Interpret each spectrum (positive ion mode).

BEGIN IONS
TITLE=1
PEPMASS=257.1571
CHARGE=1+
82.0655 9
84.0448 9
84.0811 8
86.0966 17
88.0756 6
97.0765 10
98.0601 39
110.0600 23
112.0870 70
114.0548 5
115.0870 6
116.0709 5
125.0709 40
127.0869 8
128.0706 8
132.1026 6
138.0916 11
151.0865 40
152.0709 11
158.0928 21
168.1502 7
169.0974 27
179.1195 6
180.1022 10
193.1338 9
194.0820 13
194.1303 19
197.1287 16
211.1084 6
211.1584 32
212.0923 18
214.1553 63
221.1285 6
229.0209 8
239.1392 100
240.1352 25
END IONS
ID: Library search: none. No formula scored well. Fragments with one fitting formula: 116.0709 C5H10NO2+, 115.0870 C5H11N2O+, 88.0756 C4H10NO+, 86.0966 C5H12N+, 84.0811 C5H10N+. Commonly read as 86.0966 (leucine or isoleucine immonium), though other structures fit. tR 0.7 min.

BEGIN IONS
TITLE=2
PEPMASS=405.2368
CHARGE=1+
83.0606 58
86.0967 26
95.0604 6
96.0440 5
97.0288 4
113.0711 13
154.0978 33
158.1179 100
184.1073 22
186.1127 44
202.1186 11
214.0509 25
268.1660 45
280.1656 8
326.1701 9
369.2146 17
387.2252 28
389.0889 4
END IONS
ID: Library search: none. Ranked ion formulas (unconfirmed): C17H33N4O7+, score 0.11. Precursor loses H2O to 387.2252, 2 H2O to 369.2146. Fragments with one fitting formula: 158.1179 C8H16NO2+, 154.0978 C7H12N3O+, 113.0711 C5H9N2O+, 95.0604 C5H7N2+, 86.0967 C5H12N+, 83.0606 C4H7N2+. Commonly read as 86.0967 (leucine or isoleucine immonium), though other structures fit. tR 0.9 min.

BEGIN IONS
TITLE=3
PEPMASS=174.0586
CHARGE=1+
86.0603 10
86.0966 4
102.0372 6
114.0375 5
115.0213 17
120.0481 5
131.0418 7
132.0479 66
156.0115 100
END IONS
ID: Ion formula probably C7H12NO2S+. tR 0.8 min.

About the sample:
Sample origin: Bacillus subtilis
Instrument: Q Exactive
Preparation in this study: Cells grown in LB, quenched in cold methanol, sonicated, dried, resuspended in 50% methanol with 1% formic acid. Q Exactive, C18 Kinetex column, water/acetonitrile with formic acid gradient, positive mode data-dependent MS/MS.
Study: Bacillus-Fungus interaction IV
MassIVE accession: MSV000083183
